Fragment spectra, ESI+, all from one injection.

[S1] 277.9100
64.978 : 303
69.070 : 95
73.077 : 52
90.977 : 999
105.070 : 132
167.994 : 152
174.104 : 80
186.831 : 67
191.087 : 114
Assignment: No formula scored well. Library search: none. Eluted at 5.8 min.

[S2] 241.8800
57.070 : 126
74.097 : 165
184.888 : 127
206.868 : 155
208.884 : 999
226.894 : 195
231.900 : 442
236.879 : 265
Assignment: Reads as inorganic or metal-containing ion. Confidence 0.80. Eluted at 6.0 min.

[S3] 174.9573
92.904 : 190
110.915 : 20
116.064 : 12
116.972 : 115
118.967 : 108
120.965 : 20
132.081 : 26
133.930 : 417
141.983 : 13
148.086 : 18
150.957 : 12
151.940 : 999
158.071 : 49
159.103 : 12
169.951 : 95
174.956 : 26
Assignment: Reads as inorganic or metal-containing ion. Confidence 0.80. Eluted at 6.0 min.

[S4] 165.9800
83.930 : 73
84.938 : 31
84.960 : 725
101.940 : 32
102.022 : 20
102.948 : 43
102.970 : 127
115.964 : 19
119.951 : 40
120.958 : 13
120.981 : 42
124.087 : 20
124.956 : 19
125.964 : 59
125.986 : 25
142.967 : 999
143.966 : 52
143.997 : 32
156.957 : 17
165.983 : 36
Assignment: Reads as inorganic or metal-containing ion. Confidence 0.80. Eluted at 6.5 min.

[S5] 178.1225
58.066 : 146 = C3H8N+
63.972 : 31
64.925 : 33
87.089 : 30
88.021 : 71
91.054 : 153 = C7H7+ (loss of C4H9NO)
114.948 : 31
119.049 : 568 = C8H7O+ (loss of C3H9N)
155.974 : 41
156.895 : 32
160.040 : 42
178.122 : 999 = C11H16NO+ (precursor)
Assignment: Ion formula C11H16NO+; adduct and structure open. This scan alone may not settle the call. Confidence 0.98. Eluted at 9.7 min.
Ranked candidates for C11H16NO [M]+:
  20% trimethyl(phenacyl)azanium, C[N+](C)(C)CC(=O)c1ccccc1
  16% (3-formylphenyl)methyl-trimethylazanium, C[N+](C)(C)Cc1cccc(C=O)c1
  15% (2-formylphenyl)methyl-trimethylazanium, C[N+](C)(C)Cc1ccccc1C=O
  3% (4-formylphenyl)methyl-trimethylazanium, C[N+](C)(C)Cc1ccc(C=O)cc1
  46% none of these

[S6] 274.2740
65.010 : 56
88.076 : 100 = C4H10NO+
106.086 : 87 = C4H12NO2+
236.005 : 66
274.273 : 999 = C16H36NO2+ (precursor)
Assignment: Ion formula C16H36NO2+; adduct and structure open. Confidence 1.00. Eluted at 13.8 min.
Ranked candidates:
  30% Palmitic acid, CCCCCCCCCCCCCCCC(=O)O as [M+NH4]+
  30% Lauryldiethanolamine, CCCCCCCCCCCCN(CCO)CCO as [M+H]+
  40% none of these

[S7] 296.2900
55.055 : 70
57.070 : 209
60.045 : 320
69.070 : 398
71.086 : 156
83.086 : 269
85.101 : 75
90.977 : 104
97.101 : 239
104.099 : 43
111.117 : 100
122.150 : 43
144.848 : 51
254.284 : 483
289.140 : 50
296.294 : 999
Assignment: No formula scored well. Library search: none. Eluted at 13.8 min.

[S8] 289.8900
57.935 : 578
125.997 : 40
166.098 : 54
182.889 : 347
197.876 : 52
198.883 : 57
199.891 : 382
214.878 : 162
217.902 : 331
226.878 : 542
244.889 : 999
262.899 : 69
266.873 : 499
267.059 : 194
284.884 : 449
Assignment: Reads as inorganic or metal-containing ion. Confidence 0.80. Eluted at 14.1 min.

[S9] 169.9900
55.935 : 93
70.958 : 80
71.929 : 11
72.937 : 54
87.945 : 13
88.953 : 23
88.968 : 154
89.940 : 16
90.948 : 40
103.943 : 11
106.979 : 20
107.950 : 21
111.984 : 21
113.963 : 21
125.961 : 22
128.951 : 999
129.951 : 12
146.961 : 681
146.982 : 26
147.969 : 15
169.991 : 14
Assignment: Reads as inorganic or metal-containing ion. Confidence 0.80. Eluted at 14.3 min.

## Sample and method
MS platform: Q Exactive
Method: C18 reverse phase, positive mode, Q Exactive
Run type: blank
Data set: ONR Primary - Stool
